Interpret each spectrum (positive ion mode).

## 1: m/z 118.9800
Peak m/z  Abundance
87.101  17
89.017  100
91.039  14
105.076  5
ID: Reads as inorganic or metal-containing ion. This scan alone may not settle the call. tR 12.6 min.

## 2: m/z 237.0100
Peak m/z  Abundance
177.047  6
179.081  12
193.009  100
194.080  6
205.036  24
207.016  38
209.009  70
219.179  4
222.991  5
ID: Reads as inorganic or metal-containing ion. This scan alone may not settle the call. tR 12.6 min.

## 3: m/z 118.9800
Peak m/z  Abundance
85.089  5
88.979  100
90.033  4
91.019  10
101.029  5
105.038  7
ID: Reads as inorganic or metal-containing ion. This scan alone may not settle the call. tR 12.6 min.

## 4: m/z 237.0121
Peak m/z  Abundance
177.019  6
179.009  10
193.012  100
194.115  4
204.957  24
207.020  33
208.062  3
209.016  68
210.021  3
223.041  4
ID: Reads as inorganic or metal-containing ion. This scan alone may not settle the call. tR 12.6 min.

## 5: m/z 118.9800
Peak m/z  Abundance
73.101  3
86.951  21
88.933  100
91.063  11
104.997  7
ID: Reads as inorganic or metal-containing ion. This scan alone may not settle the call. tR 12.7 min.

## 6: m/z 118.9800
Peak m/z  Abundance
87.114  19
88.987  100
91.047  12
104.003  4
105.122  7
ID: Reads as inorganic or metal-containing ion. This scan alone may not settle the call. tR 12.7 min.

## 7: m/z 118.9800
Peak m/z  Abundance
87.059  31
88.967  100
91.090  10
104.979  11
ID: Reads as inorganic or metal-containing ion. This scan alone may not settle the call. tR 12.7 min.

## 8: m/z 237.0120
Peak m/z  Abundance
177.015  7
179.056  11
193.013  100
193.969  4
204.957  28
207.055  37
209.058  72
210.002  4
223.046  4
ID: Reads as inorganic or metal-containing ion. This scan alone may not settle the call. tR 12.7 min.

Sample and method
Source: Homo sapiens
Mass spectrometer: LTQ Orbitrap Velos (Thermo Scientific)
Run details: material: maternal plasma
Project: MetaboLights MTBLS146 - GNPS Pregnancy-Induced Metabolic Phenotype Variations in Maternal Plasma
